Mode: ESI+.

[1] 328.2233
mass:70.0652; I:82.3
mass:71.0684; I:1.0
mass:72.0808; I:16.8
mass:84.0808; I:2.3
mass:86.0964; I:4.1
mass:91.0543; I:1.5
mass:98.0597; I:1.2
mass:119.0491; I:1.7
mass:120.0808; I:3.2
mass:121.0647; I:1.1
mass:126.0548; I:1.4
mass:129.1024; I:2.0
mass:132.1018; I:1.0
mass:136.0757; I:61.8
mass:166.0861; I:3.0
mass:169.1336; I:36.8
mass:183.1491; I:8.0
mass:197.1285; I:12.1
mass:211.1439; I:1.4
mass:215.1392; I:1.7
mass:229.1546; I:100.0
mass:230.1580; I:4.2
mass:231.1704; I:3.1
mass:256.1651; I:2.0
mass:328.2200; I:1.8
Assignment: [M+H]+ of C16H29N3O4; a weak lead is Diprotin B, CC(C)CC(NC(=O)C1CCCN1C(=O)C(N)C(C)C)C(=O)O or something close to it. Class: Carboxylic acids and derivatives. It comes off at 3.0 min.
Structure candidates for C16H29N3O4 [M+H]+, most likely first: Diprotin B, CC(C)CC(NC(=O)C1CCCN1C(=O)C(N)C(C)C)C(=O)O (0.30) | CCC(C)C(NC(=O)C1CCCN1C(=O)C(N)C(C)C)C(=O)O (0.11) | none of these (0.59)

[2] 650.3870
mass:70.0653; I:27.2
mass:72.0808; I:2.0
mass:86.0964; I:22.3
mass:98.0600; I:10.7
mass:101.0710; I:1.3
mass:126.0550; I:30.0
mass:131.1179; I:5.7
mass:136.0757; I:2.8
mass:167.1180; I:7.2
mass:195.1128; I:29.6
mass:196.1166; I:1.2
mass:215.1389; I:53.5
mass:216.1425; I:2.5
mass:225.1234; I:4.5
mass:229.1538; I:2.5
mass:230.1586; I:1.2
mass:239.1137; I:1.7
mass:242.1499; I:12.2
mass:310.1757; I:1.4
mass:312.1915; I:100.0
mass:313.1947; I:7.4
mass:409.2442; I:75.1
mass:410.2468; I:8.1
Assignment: Ion formula probably C31H52N7O8+. It comes off at 3.1 min.

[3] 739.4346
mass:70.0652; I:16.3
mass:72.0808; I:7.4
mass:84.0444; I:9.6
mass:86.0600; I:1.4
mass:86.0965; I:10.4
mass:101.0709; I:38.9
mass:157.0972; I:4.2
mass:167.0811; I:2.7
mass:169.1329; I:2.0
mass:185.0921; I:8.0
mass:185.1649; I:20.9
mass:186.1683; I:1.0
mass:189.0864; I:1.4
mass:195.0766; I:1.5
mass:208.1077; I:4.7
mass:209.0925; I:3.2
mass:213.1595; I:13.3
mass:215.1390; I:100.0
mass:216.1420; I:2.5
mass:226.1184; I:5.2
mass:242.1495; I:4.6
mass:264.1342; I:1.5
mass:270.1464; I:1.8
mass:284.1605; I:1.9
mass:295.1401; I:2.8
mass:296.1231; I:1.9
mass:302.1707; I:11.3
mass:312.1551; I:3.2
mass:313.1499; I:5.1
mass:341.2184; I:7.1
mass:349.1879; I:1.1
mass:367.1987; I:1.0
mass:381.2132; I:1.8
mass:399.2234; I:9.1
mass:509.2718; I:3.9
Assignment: Ion formula probably C34H59N8O10+. It comes off at 3.0 min.
Structure candidates for C34H58N8O10 [M+H]+, most likely first: CC(C)CC(NC(=O)C(NC(=O)CNC(=O)C1CCCN1C(=O)C(C)NC(=O)C1CCCN1C(=O)C(CC(C)C)NC(=O)C(C)N)C(C)O)C(=O)O (0.05) | CCC(C)C(NC(=O)C(NC(=O)CNC(=O)C1CCCN1C(=O)C(C)NC(=O)C1CCCN1C(=O)C(CC(C)C)NC(=O)C(C)N)C(C)O)C(=O)O (0.04) | CCC(C)C(NC(=O)C(NC(=O)CNC(=O)C1CCCN1C(=O)C(C)NC(=O)C1CCCN1C(=O)C(C)NC(=O)C(N)CC(C)C)C(C)O)C(=O)O (0.04) | none of these (0.87)

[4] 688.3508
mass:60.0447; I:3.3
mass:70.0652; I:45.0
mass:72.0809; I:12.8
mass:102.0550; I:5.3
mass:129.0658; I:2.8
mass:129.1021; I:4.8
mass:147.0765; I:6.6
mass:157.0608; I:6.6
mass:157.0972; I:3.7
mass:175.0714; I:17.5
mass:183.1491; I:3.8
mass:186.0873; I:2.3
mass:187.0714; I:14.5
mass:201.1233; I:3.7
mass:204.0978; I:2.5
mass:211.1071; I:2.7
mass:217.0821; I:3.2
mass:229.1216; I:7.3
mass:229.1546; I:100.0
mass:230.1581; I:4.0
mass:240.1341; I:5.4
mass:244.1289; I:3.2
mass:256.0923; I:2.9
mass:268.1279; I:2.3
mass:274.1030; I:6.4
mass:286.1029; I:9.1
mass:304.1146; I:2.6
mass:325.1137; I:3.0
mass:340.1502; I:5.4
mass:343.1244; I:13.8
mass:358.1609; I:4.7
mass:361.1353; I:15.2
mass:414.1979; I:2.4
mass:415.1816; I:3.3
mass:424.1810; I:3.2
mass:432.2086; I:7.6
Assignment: Low-mass fragments fit 157.0608 C6H9N2O3+, 147.0765 C5H11N2O3+, 102.0550 C4H8NO2+, 72.0809 C4H10N+, 70.0652 C4H8N+. Often a marker: 70.0652 (proline immonium); isomers are possible. No formula scored well. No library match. It comes off at 3.1 min.

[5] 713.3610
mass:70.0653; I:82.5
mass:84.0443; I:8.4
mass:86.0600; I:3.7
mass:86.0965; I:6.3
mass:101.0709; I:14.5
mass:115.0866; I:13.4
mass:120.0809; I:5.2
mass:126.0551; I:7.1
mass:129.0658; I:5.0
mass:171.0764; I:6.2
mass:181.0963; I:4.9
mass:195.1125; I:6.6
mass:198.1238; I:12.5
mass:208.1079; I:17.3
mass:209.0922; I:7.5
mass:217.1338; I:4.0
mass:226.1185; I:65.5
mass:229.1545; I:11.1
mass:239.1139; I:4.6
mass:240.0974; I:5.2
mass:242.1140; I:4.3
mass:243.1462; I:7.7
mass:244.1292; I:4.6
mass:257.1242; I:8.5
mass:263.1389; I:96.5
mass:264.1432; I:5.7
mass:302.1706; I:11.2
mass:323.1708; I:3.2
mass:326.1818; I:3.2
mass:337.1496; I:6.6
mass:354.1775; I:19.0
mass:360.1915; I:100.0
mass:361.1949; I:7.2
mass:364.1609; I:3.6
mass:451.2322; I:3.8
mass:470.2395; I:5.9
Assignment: [M+H]+ of C34H48N8O9; a weak lead is NC(=O)CCC(NC(=O)C1CCCN1)C(=O)NC(CCC(N)=O)C(=O)N1CCCC1C(=O)NC(Cc1ccccc1)C(=O)N1CCCC1C(=O)O or something close to it. Class: Polypeptides. It comes off at 3.1 min.

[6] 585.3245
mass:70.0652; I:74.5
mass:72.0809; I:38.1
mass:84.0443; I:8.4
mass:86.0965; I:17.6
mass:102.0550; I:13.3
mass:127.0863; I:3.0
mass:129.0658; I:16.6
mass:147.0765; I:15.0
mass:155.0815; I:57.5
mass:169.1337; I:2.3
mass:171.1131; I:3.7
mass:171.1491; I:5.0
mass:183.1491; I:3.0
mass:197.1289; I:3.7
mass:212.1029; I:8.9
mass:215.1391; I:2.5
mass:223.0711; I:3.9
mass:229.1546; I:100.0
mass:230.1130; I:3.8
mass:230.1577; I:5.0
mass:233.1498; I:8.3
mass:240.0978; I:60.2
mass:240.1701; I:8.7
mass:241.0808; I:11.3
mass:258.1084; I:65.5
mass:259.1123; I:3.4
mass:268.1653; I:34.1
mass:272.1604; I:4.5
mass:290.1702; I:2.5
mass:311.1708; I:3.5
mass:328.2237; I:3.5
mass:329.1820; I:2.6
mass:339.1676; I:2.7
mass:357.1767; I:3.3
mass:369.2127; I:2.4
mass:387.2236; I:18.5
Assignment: Ion C26H45N6O9+, likely [M+H]+ of C26H44N6O9; structure open. It comes off at 3.1 min.

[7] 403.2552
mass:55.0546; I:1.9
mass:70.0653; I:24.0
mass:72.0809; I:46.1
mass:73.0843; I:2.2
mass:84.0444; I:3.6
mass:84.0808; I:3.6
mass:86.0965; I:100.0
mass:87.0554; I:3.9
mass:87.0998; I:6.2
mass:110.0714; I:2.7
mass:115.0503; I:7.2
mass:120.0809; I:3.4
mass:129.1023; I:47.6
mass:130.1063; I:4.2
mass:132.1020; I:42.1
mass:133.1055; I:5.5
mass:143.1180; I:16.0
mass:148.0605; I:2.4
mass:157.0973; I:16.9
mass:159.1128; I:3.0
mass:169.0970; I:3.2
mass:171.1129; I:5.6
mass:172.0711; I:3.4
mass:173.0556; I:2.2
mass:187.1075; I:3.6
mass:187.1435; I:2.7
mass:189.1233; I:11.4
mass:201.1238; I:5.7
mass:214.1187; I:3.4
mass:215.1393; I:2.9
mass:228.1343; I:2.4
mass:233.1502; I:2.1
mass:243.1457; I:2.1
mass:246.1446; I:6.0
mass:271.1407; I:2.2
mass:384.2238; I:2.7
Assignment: Ion C18H35N4O6+, likely [M+H]+ of C18H34N4O6; structure open. It comes off at 2.9 min.

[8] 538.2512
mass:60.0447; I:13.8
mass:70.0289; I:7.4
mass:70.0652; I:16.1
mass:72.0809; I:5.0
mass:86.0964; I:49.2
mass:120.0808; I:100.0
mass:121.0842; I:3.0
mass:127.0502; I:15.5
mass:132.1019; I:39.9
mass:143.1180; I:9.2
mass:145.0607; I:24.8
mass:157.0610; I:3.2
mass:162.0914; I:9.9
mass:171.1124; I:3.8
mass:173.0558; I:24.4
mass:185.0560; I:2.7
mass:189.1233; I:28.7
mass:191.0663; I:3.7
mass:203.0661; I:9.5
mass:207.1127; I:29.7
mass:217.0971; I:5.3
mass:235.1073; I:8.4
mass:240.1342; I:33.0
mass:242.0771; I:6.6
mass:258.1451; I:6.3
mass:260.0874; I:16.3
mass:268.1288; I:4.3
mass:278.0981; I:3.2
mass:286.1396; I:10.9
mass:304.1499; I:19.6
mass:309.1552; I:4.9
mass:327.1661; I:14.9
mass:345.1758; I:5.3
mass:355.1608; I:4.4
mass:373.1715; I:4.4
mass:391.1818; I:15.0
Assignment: Low-mass fragments fit 173.0558 C6H9N2O4+, 145.0607 C5H9N2O3+, 132.1019 C6H14NO2+, 127.0502 C5H7N2O2+, 120.0808 C8H10N+, 86.0964 C5H12N+, 70.0652 C4H8N+, 60.0447 C2H6NO+. Often a marker: 120.0808 (phenylalanine immonium), 86.0964 (leucine or isoleucine immonium), 70.0652 (proline immonium); isomers are possible. Ranked ion formulas (unconfirmed): C24H36N5O9+ (score 0.12, explains 100%). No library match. It comes off at 3.1 min.

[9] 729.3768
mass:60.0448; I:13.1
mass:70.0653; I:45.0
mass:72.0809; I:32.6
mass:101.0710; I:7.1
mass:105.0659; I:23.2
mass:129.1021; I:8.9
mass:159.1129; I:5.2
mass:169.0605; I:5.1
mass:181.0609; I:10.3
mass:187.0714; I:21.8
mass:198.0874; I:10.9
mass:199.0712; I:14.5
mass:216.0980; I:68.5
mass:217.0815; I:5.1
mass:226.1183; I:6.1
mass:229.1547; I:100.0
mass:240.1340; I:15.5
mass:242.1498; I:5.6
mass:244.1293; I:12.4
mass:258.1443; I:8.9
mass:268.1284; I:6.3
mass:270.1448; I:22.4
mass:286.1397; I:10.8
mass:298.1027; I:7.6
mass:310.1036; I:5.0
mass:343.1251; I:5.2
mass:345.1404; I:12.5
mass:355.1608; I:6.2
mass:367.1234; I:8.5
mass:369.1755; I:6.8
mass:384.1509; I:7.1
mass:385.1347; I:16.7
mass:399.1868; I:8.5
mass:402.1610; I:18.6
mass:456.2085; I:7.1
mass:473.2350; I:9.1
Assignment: Low-mass fragments fit 169.0605 C7H9N2O3+, 159.1129 C7H15N2O2+, 129.1021 C6H13N2O+, 105.0659 C3H9N2O2+, 101.0710 C4H9N2O+, 72.0809 C4H10N+, 70.0653 C4H8N+, 60.0448 C2H6NO+. Often a marker: 70.0653 (proline immonium); isomers are possible. Ranked ion formulas (unconfirmed): C30H57N4O16+ (score 0.17, explains 100%). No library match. It comes off at 3.1 min.

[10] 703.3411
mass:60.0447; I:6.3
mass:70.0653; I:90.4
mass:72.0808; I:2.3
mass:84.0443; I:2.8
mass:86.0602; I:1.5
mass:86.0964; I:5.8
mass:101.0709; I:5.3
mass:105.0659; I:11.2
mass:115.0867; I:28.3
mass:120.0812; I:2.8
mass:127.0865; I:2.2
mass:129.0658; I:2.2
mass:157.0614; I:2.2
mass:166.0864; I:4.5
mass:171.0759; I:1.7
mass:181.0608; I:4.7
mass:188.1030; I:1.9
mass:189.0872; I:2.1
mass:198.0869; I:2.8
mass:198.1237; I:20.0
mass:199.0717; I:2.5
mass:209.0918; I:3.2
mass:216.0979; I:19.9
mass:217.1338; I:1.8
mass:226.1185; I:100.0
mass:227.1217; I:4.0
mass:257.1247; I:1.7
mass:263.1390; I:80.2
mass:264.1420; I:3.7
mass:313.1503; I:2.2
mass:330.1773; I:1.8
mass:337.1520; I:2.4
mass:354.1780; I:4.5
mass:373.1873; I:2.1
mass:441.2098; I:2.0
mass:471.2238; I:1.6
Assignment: Ion formula probably C32H47N8O10+. A better scan would help confirm this. It comes off at 3.0 min.
Structure candidates for C32H46N8O10 [M+H]+, most likely first: NC(=O)CCC(N)C(=O)NC(CCC(N)=O)C(=O)N1CCCC1C(=O)N1CCCC1C(=O)NC(Cc1ccccc1)C(=O)NC(CO)C(=O)O (in silico) (0.13) | none of these (0.87)

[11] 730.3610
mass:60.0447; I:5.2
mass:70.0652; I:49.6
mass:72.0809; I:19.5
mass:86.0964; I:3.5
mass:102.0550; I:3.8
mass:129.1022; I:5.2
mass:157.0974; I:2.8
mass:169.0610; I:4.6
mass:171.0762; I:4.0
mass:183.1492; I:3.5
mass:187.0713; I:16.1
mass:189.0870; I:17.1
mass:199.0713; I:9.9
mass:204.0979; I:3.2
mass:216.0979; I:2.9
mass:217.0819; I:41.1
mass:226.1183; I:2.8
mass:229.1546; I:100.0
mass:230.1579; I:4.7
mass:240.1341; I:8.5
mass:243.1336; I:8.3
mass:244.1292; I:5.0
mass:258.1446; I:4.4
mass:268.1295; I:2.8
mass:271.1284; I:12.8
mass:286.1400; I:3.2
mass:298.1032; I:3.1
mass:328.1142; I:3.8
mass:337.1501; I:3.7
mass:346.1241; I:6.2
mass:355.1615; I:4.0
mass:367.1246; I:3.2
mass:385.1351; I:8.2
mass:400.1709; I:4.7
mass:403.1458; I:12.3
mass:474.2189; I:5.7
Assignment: Low-mass fragments fit 129.1022 C6H13N2O+, 72.0809 C4H10N+, 70.0652 C4H8N+, 60.0447 C2H6NO+. Often a marker: 70.0652 (proline immonium); isomers are possible. No formula scored well. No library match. It comes off at 3.1 min.

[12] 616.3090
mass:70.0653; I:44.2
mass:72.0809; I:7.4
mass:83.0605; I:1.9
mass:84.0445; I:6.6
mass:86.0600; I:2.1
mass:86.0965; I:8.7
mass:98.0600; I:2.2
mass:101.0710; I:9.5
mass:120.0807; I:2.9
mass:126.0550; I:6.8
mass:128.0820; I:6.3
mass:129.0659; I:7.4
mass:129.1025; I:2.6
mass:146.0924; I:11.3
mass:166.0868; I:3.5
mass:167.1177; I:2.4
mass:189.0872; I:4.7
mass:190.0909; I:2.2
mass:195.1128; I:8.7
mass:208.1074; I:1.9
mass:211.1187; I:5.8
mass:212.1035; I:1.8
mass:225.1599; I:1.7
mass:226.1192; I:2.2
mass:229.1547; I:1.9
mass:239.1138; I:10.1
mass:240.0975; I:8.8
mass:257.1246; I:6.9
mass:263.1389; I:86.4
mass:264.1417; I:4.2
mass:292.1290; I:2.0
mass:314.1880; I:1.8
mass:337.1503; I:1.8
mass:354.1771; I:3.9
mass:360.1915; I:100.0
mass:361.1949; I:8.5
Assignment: [M+H]+ of C29H41N7O8; probably NC(=O)CCC(N)C(=O)NC(CCC(N)=O)C(=O)N1CCCC1C(=O)N1CCCC1C(=O)NC(Cc1ccccc1)C(=O)O or a near isomer. It comes off at 3.1 min.
Structure candidates for C29H41N7O8 [M+H]+, most likely first: NC(=O)CCC(N)C(=O)NC(CCC(N)=O)C(=O)N1CCCC1C(=O)N1CCCC1C(=O)NC(Cc1ccccc1)C(=O)O (0.77) | none of these (0.23)

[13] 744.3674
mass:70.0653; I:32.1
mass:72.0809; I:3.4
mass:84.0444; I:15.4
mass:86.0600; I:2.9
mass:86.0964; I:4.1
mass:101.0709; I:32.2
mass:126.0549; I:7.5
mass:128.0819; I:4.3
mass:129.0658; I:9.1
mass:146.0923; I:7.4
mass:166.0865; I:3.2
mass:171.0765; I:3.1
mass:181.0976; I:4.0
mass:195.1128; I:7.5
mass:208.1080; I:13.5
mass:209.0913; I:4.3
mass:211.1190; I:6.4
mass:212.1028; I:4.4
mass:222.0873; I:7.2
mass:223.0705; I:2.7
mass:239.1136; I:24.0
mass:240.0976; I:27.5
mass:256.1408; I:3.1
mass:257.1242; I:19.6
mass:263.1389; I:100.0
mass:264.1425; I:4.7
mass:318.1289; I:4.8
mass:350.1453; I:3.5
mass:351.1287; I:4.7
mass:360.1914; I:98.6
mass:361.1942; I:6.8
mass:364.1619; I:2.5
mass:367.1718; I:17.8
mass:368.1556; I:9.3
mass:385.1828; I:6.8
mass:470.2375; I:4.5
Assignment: [M+H]+ of C34H49N9O10; probably NC(=O)CCC(N)C(=O)NC(CCC(N)=O)C(=O)NC(CCC(N)=O)C(=O)N1CCCC1C(=O)N1CCCC1C(=O)NC(Cc1ccccc1)C(=O)O or a near isomer. Class: Polypeptides. It comes off at 3.0 min.
Structure candidates for C34H49N9O10 [M+H]+, most likely first: NC(=O)CCC(N)C(=O)NC(CCC(N)=O)C(=O)NC(CCC(N)=O)C(=O)N1CCCC1C(=O)N1CCCC1C(=O)NC(Cc1ccccc1)C(=O)O (0.72) | none of these (0.28)

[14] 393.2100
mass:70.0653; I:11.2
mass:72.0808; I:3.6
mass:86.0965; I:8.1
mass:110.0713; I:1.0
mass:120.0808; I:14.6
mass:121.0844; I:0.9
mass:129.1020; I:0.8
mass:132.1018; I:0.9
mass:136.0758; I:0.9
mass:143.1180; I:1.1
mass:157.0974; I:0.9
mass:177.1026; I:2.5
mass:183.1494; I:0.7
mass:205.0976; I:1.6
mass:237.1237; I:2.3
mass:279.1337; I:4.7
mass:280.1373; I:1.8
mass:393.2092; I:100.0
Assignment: Ion formula probably C17H30N4NaO5+. This ion alone may not settle the call. It comes off at 3.0 min.

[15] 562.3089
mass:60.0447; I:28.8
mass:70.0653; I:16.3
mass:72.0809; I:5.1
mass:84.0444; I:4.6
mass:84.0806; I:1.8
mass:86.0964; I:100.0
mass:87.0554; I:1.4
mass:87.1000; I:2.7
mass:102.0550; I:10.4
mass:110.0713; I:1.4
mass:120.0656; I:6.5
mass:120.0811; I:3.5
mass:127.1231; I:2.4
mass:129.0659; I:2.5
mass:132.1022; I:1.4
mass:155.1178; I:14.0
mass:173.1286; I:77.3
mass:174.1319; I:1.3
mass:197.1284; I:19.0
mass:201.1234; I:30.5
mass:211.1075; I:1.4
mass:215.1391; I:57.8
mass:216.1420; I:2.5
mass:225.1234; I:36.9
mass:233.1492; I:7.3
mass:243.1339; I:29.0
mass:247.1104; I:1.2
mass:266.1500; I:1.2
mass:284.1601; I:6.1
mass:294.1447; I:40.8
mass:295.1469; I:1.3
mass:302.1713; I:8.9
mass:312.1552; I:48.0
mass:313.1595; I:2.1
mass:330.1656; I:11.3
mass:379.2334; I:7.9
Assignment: Ion C27H41N6O7+, likely [M+H]+ of C27H40N6O7; structure open. The selected precursor is its M+1 isotope peak. It comes off at 3.1 min.

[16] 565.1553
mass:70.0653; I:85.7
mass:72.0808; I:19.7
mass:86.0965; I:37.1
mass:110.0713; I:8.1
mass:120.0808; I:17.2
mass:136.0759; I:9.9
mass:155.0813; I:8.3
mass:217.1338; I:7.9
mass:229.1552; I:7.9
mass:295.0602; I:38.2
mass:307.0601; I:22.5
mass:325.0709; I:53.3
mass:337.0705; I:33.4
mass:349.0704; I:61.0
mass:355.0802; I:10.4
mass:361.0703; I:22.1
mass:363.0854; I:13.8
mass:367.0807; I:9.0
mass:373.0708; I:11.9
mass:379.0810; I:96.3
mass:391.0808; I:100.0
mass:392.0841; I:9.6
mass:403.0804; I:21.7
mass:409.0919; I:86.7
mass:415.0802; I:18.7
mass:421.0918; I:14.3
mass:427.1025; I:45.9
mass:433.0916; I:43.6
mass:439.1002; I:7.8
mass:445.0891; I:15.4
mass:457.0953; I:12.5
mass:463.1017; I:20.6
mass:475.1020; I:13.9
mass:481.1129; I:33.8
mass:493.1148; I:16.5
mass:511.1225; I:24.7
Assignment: Neutral losses: 3 H2O to 511.1225. Low-mass fragments fit 155.0813 C7H11N2O2+, 136.0759 C8H10NO+, 120.0808 C8H10N+, 110.0713 C5H8N3+, 86.0965 C5H12N+, 72.0808 C4H10N+, 70.0653 C4H8N+. Often a marker: 120.0808 (phenylalanine immonium), 86.0965 (leucine or isoleucine immonium), 70.0653 (proline immonium); isomers are possible. No formula scored well. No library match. It comes off at 3.1 min.

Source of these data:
Source given for the study: Mammalia
Acquired on: Q Exactive
Study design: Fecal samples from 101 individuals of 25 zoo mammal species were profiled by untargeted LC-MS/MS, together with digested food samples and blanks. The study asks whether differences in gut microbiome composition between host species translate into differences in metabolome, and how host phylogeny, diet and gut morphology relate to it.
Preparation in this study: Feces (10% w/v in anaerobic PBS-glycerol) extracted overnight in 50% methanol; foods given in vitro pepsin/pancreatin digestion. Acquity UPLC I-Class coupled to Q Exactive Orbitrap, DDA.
Method: LC-MS/MS, Q Exactive, DDA
Material: in vitro digested food
Extract: 50% methanol
Study: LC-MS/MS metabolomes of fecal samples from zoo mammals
